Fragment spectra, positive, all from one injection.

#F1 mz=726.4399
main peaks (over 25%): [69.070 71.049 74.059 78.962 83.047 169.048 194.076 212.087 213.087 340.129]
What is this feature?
Tentative composition C38H64NO12+. Observed at 2.6 min.
Peaks:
- 69.070 C5H9+
- 71.049 C4H7O+
- 169.048 C8H9O4+

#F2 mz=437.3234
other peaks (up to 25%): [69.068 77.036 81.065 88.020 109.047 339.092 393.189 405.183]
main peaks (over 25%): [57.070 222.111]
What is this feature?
Ion formula C24H46NaO5+; adduct and structure open. Another ion of the same compound would help confirm this. Observed at 2.9 min.

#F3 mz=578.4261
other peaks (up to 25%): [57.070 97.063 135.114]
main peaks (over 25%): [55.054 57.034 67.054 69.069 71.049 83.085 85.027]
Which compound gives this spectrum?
Tentative composition C28H61NNaO9+. Another ion of the same compound would help confirm this. Observed at 2.7 min.
Peaks:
- 55.054 C4H7+
- 57.034 C3H5O+
- 57.070 C4H9+
- 67.054 C5H7+
- 69.069 C5H9+
- 71.049 C4H7O+
- 83.085 C6H11+

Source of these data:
Sample origin: Antarctic bacteria
MS platform: Agilent QTOF
Sample metadata: medium: CGA
Dataset: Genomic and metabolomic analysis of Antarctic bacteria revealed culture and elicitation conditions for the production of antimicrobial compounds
Tags: Metabolome, Antarctic, Bacteria
